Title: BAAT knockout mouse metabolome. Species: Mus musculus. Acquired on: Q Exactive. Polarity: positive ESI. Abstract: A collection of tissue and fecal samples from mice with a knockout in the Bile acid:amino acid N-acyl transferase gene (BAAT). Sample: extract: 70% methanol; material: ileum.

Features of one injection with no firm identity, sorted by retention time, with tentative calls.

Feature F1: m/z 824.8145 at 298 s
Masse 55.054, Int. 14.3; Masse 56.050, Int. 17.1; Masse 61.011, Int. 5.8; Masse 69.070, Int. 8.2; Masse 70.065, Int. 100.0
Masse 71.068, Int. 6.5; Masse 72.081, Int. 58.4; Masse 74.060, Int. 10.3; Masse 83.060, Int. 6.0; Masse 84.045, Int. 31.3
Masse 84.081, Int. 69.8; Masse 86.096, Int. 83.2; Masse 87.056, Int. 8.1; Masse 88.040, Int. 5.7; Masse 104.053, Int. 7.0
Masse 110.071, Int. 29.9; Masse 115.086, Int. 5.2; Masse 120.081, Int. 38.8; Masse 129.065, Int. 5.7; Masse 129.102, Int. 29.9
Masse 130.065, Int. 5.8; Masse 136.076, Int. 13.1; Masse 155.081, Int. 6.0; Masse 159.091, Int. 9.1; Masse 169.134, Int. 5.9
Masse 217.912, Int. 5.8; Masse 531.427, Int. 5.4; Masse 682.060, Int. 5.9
By mass alone: 169.134 C9H17N2O+, 155.081 C7H11N2O2+, 136.076 C8H10NO+, 130.065 C9H8N+, 129.102 C6H13N2O+, 129.065 C5H9N2O2+, 120.081 C8H10N+, 115.086 C5H11N2O+, 110.071 C5H8N3+, 88.040 C3H6NO2+, 87.056 C3H7N2O+, 86.096 C5H12N+, 84.081 C5H10N+, 84.045 C4H6NO+, 83.060 C4H7N2+, 74.060 C3H8NO+, 72.081 C4H10N+, 70.065 C4H8N+, 69.070 C5H9+, 56.050 C3H6N+, 55.054 C4H7+. Often a marker: 120.081 (phenylalanine immonium), 110.071 (histidine immonium), 86.096 (leucine or isoleucine immonium); isomers are possible. Formula: undetermined. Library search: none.

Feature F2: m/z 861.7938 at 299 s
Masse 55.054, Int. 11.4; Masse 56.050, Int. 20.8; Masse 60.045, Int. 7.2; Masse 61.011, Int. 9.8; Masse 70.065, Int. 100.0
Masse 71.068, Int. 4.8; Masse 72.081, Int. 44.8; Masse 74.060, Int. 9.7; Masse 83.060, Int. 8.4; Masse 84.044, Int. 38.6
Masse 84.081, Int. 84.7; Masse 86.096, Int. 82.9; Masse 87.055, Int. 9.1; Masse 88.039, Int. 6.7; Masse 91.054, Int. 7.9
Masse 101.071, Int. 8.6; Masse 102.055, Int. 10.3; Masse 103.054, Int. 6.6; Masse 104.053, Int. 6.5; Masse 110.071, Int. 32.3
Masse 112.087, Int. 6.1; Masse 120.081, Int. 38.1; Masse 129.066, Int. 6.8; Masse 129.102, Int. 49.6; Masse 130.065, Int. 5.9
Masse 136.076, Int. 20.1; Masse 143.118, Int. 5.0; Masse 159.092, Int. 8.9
By mass alone: 159.092 C10H11N2+, 136.076 C8H10NO+, 130.065 C9H8N+, 129.102 C6H13N2O+, 129.066 C5H9N2O2+, 120.081 C8H10N+, 112.087 C5H10N3+, 110.071 C5H8N3+, 103.054 C8H7+, 102.055 C4H8NO2+, 101.071 C4H9N2O+, 91.054 C7H7+, 88.039 C3H6NO2+, 87.055 C3H7N2O+, 86.096 C5H12N+, 84.081 C5H10N+, 84.044 C4H6NO+, 83.060 C4H7N2+, 74.060 C3H8NO+, 72.081 C4H10N+, 70.065 C4H8N+, 60.045 C2H6NO+, 56.050 C3H6N+, 55.054 C4H7+. Often a marker: 136.076 (tyrosine immonium), 120.081 (phenylalanine immonium), 110.071 (histidine immonium); isomers are possible. Formula: undetermined. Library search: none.

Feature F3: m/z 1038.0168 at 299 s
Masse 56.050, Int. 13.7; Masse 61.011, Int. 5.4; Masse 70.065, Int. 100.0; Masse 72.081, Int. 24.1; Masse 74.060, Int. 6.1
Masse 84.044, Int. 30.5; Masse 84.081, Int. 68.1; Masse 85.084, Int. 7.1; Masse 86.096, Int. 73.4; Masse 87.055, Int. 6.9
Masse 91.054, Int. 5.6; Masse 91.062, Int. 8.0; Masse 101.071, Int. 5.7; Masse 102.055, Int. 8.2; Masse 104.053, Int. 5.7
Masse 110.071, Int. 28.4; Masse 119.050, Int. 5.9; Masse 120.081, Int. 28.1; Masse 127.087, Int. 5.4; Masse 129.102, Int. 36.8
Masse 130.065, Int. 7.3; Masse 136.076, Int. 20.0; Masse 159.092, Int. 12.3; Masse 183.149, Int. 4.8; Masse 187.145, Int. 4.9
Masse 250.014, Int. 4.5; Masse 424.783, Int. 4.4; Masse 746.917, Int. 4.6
By mass alone: 159.092 C10H11N2+, 136.076 C8H10NO+, 130.065 C9H8N+, 129.102 C6H13N2O+, 120.081 C8H10N+, 110.071 C5H8N3+, 102.055 C4H8NO2+, 101.071 C4H9N2O+, 91.054 C7H7+, 87.055 C3H7N2O+, 86.096 C5H12N+, 84.081 C5H10N+, 84.044 C4H6NO+, 74.060 C3H8NO+, 72.081 C4H10N+, 70.065 C4H8N+, 56.050 C3H6N+. Often a marker: 136.076 (tyrosine immonium), 120.081 (phenylalanine immonium), 110.071 (histidine immonium); isomers are possible. Formula: undetermined. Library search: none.

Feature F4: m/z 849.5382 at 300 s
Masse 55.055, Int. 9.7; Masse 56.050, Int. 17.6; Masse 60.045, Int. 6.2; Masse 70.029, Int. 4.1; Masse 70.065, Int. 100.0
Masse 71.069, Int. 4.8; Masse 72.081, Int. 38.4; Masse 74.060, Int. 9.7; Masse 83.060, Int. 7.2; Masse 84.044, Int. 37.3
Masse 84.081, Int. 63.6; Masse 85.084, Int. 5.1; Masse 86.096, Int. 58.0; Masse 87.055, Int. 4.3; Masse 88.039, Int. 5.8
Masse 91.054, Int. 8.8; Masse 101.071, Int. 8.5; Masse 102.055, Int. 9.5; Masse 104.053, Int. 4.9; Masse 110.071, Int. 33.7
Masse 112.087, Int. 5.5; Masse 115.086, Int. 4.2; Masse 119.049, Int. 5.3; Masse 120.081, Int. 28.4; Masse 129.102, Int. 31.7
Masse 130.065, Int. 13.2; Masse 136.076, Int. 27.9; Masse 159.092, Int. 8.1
By mass alone: 159.092 C10H11N2+, 136.076 C8H10NO+, 130.065 C9H8N+, 129.102 C6H13N2O+, 120.081 C8H10N+, 112.087 C5H10N3+, 110.071 C5H8N3+, 102.055 C4H8NO2+, 101.071 C4H9N2O+, 91.054 C7H7+, 88.039 C3H6NO2+, 86.096 C5H12N+, 84.081 C5H10N+, 84.044 C4H6NO+, 83.060 C4H7N2+, 74.060 C3H8NO+, 72.081 C4H10N+, 70.065 C4H8N+, 60.045 C2H6NO+, 56.050 C3H6N+, 55.055 C4H7+. Often a marker: 136.076 (tyrosine immonium), 120.081 (phenylalanine immonium), 110.071 (histidine immonium); isomers are possible. Formula: undetermined. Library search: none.

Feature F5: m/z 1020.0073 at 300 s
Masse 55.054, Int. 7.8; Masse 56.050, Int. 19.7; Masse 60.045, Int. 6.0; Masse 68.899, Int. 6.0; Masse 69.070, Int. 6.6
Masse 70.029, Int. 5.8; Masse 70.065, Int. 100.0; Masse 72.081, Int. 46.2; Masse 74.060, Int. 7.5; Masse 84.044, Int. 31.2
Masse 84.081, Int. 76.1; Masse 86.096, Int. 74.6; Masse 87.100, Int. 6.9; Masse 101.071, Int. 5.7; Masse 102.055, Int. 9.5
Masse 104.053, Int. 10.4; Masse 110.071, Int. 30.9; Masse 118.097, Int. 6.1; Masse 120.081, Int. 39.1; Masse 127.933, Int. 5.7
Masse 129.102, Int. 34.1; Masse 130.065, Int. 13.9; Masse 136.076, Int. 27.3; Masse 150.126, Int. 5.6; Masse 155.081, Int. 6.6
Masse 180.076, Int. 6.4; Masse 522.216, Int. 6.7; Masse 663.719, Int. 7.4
By mass alone: 155.081 C7H11N2O2+, 136.076 C8H10NO+, 130.065 C9H8N+, 129.102 C6H13N2O+, 120.081 C8H10N+, 118.097 C4H12N3O+, 110.071 C5H8N3+, 102.055 C4H8NO2+, 101.071 C4H9N2O+, 86.096 C5H12N+, 84.081 C5H10N+, 84.044 C4H6NO+, 74.060 C3H8NO+, 72.081 C4H10N+, 70.065 C4H8N+, 70.029 C3H4NO+, 69.070 C5H9+, 60.045 C2H6NO+, 56.050 C3H6N+, 55.054 C4H7+. Often a marker: 136.076 (tyrosine immonium), 120.081 (phenylalanine immonium), 110.071 (histidine immonium); isomers are possible. Formula: undetermined. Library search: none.

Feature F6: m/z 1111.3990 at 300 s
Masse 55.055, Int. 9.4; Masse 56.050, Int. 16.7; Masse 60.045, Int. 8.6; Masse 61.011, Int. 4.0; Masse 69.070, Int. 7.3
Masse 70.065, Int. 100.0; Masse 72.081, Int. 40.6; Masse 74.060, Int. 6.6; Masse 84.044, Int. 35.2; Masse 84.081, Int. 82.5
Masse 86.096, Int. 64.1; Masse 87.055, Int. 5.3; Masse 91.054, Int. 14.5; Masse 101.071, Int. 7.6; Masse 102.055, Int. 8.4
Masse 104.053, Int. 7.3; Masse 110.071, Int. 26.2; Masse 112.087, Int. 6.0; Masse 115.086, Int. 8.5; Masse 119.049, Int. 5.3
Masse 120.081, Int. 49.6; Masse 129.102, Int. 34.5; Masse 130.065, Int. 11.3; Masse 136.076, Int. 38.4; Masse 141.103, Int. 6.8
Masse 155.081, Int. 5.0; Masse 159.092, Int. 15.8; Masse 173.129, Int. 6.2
By mass alone: 159.092 C10H11N2+, 141.103 C7H13N2O+, 136.076 C8H10NO+, 130.065 C9H8N+, 129.102 C6H13N2O+, 120.081 C8H10N+, 115.086 C5H11N2O+, 112.087 C5H10N3+, 110.071 C5H8N3+, 102.055 C4H8NO2+, 101.071 C4H9N2O+, 91.054 C7H7+, 87.055 C3H7N2O+, 86.096 C5H12N+, 84.081 C5H10N+, 84.044 C4H6NO+, 74.060 C3H8NO+, 72.081 C4H10N+, 70.065 C4H8N+, 69.070 C5H9+, 60.045 C2H6NO+, 56.050 C3H6N+, 55.055 C4H7+. Often a marker: 159.092 (tryptophan immonium), 136.076 (tyrosine immonium), 120.081 (phenylalanine immonium); isomers are possible. Formula: undetermined. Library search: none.

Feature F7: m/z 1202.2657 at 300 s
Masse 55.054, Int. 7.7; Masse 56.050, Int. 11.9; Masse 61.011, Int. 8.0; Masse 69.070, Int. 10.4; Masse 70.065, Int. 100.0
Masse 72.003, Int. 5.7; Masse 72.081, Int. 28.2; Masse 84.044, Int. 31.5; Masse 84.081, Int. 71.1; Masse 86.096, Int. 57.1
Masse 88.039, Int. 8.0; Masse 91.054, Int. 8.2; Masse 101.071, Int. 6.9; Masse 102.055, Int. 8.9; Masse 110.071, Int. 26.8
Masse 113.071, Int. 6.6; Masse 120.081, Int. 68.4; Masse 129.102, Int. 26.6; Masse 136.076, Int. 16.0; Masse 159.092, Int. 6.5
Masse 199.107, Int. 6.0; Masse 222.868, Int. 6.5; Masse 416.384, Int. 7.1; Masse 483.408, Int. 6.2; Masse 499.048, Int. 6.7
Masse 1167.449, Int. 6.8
By mass alone: 159.092 C10H11N2+, 136.076 C8H10NO+, 129.102 C6H13N2O+, 120.081 C8H10N+, 113.071 C5H9N2O+, 110.071 C5H8N3+, 102.055 C4H8NO2+, 101.071 C4H9N2O+, 91.054 C7H7+, 88.039 C3H6NO2+, 86.096 C5H12N+, 84.081 C5H10N+, 84.044 C4H6NO+, 72.081 C4H10N+, 70.065 C4H8N+, 69.070 C5H9+, 56.050 C3H6N+, 55.054 C4H7+. Often a marker: 136.076 (tyrosine immonium), 120.081 (phenylalanine immonium), 110.071 (histidine immonium); isomers are possible. Formula: undetermined. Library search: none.

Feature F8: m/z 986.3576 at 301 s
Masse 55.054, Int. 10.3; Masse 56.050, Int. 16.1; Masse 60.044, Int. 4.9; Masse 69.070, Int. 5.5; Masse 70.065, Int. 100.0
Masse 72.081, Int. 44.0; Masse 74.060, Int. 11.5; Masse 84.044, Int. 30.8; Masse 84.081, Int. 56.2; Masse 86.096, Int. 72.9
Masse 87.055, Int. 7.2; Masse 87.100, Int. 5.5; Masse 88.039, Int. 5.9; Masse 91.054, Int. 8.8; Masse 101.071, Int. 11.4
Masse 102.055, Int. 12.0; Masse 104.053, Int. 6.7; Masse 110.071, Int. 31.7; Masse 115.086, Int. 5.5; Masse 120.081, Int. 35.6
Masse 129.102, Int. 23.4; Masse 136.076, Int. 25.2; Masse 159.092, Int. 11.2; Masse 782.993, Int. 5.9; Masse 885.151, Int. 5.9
By mass alone: 159.092 C10H11N2+, 136.076 C8H10NO+, 129.102 C6H13N2O+, 120.081 C8H10N+, 115.086 C5H11N2O+, 110.071 C5H8N3+, 102.055 C4H8NO2+, 101.071 C4H9N2O+, 91.054 C7H7+, 88.039 C3H6NO2+, 87.055 C3H7N2O+, 86.096 C5H12N+, 84.081 C5H10N+, 84.044 C4H6NO+, 74.060 C3H8NO+, 72.081 C4H10N+, 70.065 C4H8N+, 69.070 C5H9+, 56.050 C3H6N+, 55.054 C4H7+. Often a marker: 136.076 (tyrosine immonium), 120.081 (phenylalanine immonium), 110.071 (histidine immonium); isomers are possible. Formula: undetermined. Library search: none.

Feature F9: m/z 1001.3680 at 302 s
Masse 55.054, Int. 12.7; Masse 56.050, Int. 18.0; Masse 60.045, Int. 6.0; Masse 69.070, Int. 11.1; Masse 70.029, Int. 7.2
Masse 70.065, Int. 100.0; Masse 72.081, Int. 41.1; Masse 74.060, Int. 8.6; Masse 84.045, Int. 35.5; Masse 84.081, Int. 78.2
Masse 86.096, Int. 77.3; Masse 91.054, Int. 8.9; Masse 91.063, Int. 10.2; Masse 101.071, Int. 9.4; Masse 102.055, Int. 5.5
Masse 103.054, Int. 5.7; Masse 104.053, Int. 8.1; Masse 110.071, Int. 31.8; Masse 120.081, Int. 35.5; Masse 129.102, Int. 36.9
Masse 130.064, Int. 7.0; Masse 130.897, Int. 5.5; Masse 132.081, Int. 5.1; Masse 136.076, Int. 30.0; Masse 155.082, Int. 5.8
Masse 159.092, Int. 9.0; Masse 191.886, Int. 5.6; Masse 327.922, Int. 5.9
By mass alone: 159.092 C10H11N2+, 155.082 C7H11N2O2+, 136.076 C8H10NO+, 132.081 C9H10N+, 129.102 C6H13N2O+, 120.081 C8H10N+, 110.071 C5H8N3+, 103.054 C8H7+, 102.055 C4H8NO2+, 101.071 C4H9N2O+, 91.054 C7H7+, 86.096 C5H12N+, 84.081 C5H10N+, 84.045 C4H6NO+, 74.060 C3H8NO+, 72.081 C4H10N+, 70.065 C4H8N+, 70.029 C3H4NO+, 69.070 C5H9+, 60.045 C2H6NO+, 56.050 C3H6N+, 55.054 C4H7+. Often a marker: 136.076 (tyrosine immonium), 120.081 (phenylalanine immonium), 110.071 (histidine immonium); isomers are possible. Formula: undetermined. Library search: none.

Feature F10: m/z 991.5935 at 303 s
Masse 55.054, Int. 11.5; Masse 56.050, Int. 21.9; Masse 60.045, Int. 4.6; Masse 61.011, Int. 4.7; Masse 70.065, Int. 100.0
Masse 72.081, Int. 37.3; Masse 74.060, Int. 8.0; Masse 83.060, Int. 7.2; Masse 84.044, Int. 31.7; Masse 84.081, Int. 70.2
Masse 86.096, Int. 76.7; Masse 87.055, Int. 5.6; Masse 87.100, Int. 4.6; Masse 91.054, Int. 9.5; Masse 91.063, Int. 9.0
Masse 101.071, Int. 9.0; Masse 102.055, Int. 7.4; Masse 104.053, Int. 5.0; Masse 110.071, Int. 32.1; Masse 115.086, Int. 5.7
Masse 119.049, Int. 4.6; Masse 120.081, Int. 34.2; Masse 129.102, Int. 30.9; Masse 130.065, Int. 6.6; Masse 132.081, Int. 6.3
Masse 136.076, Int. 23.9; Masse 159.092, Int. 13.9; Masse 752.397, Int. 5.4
By mass alone: 159.092 C10H11N2+, 136.076 C8H10NO+, 132.081 C9H10N+, 130.065 C9H8N+, 129.102 C6H13N2O+, 120.081 C8H10N+, 115.086 C5H11N2O+, 110.071 C5H8N3+, 102.055 C4H8NO2+, 101.071 C4H9N2O+, 91.054 C7H7+, 87.055 C3H7N2O+, 86.096 C5H12N+, 84.081 C5H10N+, 84.044 C4H6NO+, 83.060 C4H7N2+, 74.060 C3H8NO+, 72.081 C4H10N+, 70.065 C4H8N+, 56.050 C3H6N+, 55.054 C4H7+. Often a marker: 136.076 (tyrosine immonium), 120.081 (phenylalanine immonium), 110.071 (histidine immonium); isomers are possible. Formula: undetermined. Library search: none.

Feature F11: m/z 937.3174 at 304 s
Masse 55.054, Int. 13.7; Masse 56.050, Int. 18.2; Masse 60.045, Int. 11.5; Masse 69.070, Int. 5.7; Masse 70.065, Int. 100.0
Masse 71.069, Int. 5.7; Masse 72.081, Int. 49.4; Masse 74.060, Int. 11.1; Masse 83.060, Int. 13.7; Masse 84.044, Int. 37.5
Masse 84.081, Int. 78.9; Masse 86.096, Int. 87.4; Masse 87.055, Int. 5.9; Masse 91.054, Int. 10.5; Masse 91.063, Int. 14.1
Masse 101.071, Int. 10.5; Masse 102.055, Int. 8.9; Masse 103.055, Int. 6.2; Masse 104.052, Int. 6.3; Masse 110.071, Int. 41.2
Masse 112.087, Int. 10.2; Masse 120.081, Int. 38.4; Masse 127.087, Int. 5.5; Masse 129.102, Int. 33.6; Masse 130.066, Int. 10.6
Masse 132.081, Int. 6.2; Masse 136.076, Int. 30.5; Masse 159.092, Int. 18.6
By mass alone: 159.092 C10H11N2+, 136.076 C8H10NO+, 130.066 C9H8N+, 129.102 C6H13N2O+, 127.087 C6H11N2O+, 120.081 C8H10N+, 112.087 C5H10N3+, 110.071 C5H8N3+, 103.055 C8H7+, 102.055 C4H8NO2+, 101.071 C4H9N2O+, 91.054 C7H7+, 87.055 C3H7N2O+, 86.096 C5H12N+, 84.081 C5H10N+, 84.044 C4H6NO+, 83.060 C4H7N2+, 74.060 C3H8NO+, 72.081 C4H10N+, 70.065 C4H8N+, 69.070 C5H9+, 60.045 C2H6NO+, 56.050 C3H6N+, 55.054 C4H7+. Often a marker: 159.092 (tryptophan immonium), 136.076 (tyrosine immonium), 120.081 (phenylalanine immonium); isomers are possible. Formula: undetermined. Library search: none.

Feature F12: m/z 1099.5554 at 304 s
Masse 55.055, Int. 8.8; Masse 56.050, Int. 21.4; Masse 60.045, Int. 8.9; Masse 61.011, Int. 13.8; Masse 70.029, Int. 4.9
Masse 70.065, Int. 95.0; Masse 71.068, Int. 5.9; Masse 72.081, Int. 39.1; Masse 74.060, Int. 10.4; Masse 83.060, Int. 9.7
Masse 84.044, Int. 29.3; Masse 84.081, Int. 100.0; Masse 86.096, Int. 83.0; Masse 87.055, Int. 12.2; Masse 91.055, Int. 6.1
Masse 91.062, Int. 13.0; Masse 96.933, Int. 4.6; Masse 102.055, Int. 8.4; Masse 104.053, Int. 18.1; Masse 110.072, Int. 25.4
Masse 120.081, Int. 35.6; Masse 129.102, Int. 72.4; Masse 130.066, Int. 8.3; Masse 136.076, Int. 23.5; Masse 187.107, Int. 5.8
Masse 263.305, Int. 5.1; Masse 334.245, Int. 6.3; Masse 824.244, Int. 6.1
By mass alone: 136.076 C8H10NO+, 129.102 C6H13N2O+, 120.081 C8H10N+, 110.072 C5H8N3+, 102.055 C4H8NO2+, 91.055 C7H7+, 87.055 C3H7N2O+, 86.096 C5H12N+, 84.081 C5H10N+, 84.044 C4H6NO+, 83.060 C4H7N2+, 74.060 C3H8NO+, 72.081 C4H10N+, 70.065 C4H8N+, 60.045 C2H6NO+, 56.050 C3H6N+, 55.055 C4H7+. Often a marker: 136.076 (tyrosine immonium), 120.081 (phenylalanine immonium), 110.072 (histidine immonium); isomers are possible. Formula: undetermined. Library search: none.

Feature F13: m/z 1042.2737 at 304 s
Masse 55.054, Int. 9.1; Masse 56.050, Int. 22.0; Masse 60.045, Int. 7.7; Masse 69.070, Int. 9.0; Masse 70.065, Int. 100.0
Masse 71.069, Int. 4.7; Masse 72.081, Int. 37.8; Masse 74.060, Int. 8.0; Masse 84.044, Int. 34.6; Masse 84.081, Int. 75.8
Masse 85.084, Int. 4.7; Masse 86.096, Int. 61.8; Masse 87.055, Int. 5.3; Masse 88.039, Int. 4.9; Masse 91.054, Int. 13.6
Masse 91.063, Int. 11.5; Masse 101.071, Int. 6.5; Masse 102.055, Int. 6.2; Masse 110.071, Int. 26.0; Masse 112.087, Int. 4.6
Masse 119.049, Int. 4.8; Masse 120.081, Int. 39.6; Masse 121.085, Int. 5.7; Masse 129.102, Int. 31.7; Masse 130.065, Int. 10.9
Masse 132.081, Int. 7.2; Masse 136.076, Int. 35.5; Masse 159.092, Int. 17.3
By mass alone: 159.092 C10H11N2+, 136.076 C8H10NO+, 132.081 C9H10N+, 130.065 C9H8N+, 129.102 C6H13N2O+, 120.081 C8H10N+, 110.071 C5H8N3+, 102.055 C4H8NO2+, 101.071 C4H9N2O+, 91.054 C7H7+, 87.055 C3H7N2O+, 86.096 C5H12N+, 84.081 C5H10N+, 84.044 C4H6NO+, 74.060 C3H8NO+, 72.081 C4H10N+, 70.065 C4H8N+, 69.070 C5H9+, 60.045 C2H6NO+, 56.050 C3H6N+, 55.054 C4H7+. Often a marker: 159.092 (tryptophan immonium), 136.076 (tyrosine immonium), 120.081 (phenylalanine immonium); isomers are possible. Formula: undetermined. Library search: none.

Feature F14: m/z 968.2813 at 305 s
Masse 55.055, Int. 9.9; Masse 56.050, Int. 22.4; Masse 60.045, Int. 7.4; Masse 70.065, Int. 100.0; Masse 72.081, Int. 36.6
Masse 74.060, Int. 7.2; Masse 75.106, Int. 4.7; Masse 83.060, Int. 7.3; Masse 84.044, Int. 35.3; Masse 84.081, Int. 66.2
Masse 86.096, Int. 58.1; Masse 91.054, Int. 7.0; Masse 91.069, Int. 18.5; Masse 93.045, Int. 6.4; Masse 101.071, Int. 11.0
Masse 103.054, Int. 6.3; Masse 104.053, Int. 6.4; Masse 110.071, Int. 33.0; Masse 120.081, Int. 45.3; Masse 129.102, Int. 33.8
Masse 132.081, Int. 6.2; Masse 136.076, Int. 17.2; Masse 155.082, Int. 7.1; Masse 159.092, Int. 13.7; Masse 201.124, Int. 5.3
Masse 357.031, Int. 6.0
By mass alone: 159.092 C10H11N2+, 136.076 C8H10NO+, 132.081 C9H10N+, 129.102 C6H13N2O+, 120.081 C8H10N+, 110.071 C5H8N3+, 103.054 C8H7+, 101.071 C4H9N2O+, 93.045 C5H5N2+, 91.054 C7H7+, 86.096 C5H12N+, 84.081 C5H10N+, 84.044 C4H6NO+, 83.060 C4H7N2+, 74.060 C3H8NO+, 72.081 C4H10N+, 70.065 C4H8N+, 60.045 C2H6NO+, 56.050 C3H6N+, 55.055 C4H7+. Often a marker: 136.076 (tyrosine immonium), 120.081 (phenylalanine immonium), 110.071 (histidine immonium); isomers are possible. Formula: undetermined. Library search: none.

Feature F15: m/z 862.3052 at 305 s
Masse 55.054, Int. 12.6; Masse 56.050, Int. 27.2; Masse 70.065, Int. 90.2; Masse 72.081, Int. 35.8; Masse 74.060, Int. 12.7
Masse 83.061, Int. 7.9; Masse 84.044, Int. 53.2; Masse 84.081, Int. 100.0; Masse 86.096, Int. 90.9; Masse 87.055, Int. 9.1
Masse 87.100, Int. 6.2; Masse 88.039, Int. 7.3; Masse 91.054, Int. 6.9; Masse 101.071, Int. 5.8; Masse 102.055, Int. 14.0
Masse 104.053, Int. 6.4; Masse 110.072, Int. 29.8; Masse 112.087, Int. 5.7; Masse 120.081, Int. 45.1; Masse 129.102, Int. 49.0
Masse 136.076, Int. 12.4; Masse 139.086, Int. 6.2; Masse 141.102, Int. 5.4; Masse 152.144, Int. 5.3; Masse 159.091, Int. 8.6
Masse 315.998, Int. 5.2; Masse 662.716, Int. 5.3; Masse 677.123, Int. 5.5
By mass alone: 159.091 C10H11N2+, 152.144 C10H18N+, 141.102 C7H13N2O+, 139.086 C7H11N2O+, 136.076 C8H10NO+, 129.102 C6H13N2O+, 120.081 C8H10N+, 112.087 C5H10N3+, 110.072 C5H8N3+, 102.055 C4H8NO2+, 101.071 C4H9N2O+, 91.054 C7H7+, 88.039 C3H6NO2+, 87.055 C3H7N2O+, 86.096 C5H12N+, 84.081 C5H10N+, 84.044 C4H6NO+, 83.061 C4H7N2+, 74.060 C3H8NO+, 72.081 C4H10N+, 70.065 C4H8N+, 56.050 C3H6N+, 55.054 C4H7+. Often a marker: 120.081 (phenylalanine immonium), 110.072 (histidine immonium), 86.096 (leucine or isoleucine immonium); isomers are possible. Formula: undetermined. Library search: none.

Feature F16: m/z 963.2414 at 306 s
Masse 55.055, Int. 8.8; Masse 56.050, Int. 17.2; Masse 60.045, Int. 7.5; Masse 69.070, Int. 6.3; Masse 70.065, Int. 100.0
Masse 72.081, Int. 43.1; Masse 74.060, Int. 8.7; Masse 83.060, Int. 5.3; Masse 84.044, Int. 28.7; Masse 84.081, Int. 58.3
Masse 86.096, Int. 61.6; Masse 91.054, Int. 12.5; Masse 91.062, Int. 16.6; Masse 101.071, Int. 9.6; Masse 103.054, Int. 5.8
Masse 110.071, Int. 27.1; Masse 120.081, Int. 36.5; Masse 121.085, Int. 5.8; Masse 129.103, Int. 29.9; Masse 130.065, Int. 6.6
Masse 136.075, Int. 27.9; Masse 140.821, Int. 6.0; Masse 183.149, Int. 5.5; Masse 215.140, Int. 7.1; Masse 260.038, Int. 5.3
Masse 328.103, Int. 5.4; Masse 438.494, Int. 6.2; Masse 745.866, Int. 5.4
By mass alone: 136.075 C8H10NO+, 130.065 C9H8N+, 129.103 C6H13N2O+, 120.081 C8H10N+, 110.071 C5H8N3+, 103.054 C8H7+, 101.071 C4H9N2O+, 91.054 C7H7+, 86.096 C5H12N+, 84.081 C5H10N+, 84.044 C4H6NO+, 83.060 C4H7N2+, 74.060 C3H8NO+, 72.081 C4H10N+, 70.065 C4H8N+, 69.070 C5H9+, 60.045 C2H6NO+, 56.050 C3H6N+, 55.055 C4H7+. Often a marker: 136.075 (tyrosine immonium), 120.081 (phenylalanine immonium), 110.071 (histidine immonium); isomers are possible. Formula: undetermined. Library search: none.

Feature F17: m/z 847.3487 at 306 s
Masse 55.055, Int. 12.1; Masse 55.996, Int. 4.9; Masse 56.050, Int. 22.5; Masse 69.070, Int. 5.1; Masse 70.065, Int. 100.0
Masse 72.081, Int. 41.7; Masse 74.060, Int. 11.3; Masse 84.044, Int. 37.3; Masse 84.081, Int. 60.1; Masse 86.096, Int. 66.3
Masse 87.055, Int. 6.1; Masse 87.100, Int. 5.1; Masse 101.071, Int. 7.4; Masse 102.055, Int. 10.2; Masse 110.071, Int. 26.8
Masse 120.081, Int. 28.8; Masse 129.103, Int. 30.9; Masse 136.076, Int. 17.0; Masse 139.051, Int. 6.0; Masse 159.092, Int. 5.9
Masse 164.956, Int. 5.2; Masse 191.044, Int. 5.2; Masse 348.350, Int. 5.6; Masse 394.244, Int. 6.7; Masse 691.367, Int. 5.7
By mass alone: 159.092 C10H11N2+, 136.076 C8H10NO+, 129.103 C6H13N2O+, 120.081 C8H10N+, 110.071 C5H8N3+, 102.055 C4H8NO2+, 101.071 C4H9N2O+, 87.055 C3H7N2O+, 86.096 C5H12N+, 84.081 C5H10N+, 84.044 C4H6NO+, 74.060 C3H8NO+, 72.081 C4H10N+, 70.065 C4H8N+, 69.070 C5H9+, 56.050 C3H6N+, 55.055 C4H7+. Often a marker: 136.076 (tyrosine immonium), 120.081 (phenylalanine immonium), 110.071 (histidine immonium); isomers are possible. Formula: undetermined. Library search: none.

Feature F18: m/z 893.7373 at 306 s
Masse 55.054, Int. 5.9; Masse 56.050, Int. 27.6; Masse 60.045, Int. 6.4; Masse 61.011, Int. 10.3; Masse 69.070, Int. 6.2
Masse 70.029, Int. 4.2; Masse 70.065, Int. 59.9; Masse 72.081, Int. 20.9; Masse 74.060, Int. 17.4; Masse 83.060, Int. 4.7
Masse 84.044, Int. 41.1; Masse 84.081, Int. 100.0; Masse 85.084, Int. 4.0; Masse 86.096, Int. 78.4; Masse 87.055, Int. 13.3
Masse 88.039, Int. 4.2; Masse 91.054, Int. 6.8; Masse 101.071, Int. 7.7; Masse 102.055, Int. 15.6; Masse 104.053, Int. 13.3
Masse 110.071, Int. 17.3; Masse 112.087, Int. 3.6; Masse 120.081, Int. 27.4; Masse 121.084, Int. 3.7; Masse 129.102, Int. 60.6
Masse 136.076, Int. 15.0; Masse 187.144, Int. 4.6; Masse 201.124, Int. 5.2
By mass alone: 136.076 C8H10NO+, 129.102 C6H13N2O+, 120.081 C8H10N+, 110.071 C5H8N3+, 102.055 C4H8NO2+, 101.071 C4H9N2O+, 91.054 C7H7+, 87.055 C3H7N2O+, 86.096 C5H12N+, 84.081 C5H10N+, 84.044 C4H6NO+, 74.060 C3H8NO+, 72.081 C4H10N+, 70.065 C4H8N+, 69.070 C5H9+, 60.045 C2H6NO+, 56.050 C3H6N+, 55.054 C4H7+. Often a marker: 120.081 (phenylalanine immonium), 110.071 (histidine immonium), 86.096 (leucine or isoleucine immonium); isomers are possible. Formula: undetermined. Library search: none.

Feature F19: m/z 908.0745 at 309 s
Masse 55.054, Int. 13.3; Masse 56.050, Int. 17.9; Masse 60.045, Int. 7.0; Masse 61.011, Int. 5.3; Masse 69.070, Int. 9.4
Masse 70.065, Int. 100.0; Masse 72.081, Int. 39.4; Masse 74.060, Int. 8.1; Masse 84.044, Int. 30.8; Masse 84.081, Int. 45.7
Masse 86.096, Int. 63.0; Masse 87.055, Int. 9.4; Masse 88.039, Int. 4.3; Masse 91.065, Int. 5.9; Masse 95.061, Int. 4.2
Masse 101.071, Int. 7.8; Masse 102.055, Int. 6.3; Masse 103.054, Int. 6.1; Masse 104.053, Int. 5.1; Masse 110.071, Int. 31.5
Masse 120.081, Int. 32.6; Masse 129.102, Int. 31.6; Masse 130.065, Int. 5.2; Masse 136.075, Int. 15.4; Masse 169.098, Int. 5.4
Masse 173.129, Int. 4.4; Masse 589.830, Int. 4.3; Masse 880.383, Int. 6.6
By mass alone: 136.075 C8H10NO+, 130.065 C9H8N+, 129.102 C6H13N2O+, 120.081 C8H10N+, 110.071 C5H8N3+, 103.054 C8H7+, 102.055 C4H8NO2+, 101.071 C4H9N2O+, 87.055 C3H7N2O+, 86.096 C5H12N+, 84.081 C5H10N+, 84.044 C4H6NO+, 74.060 C3H8NO+, 72.081 C4H10N+, 70.065 C4H8N+, 69.070 C5H9+, 60.045 C2H6NO+, 56.050 C3H6N+, 55.054 C4H7+. Often a marker: 136.075 (tyrosine immonium), 120.081 (phenylalanine immonium), 110.071 (histidine immonium); isomers are possible. Formula: undetermined. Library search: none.
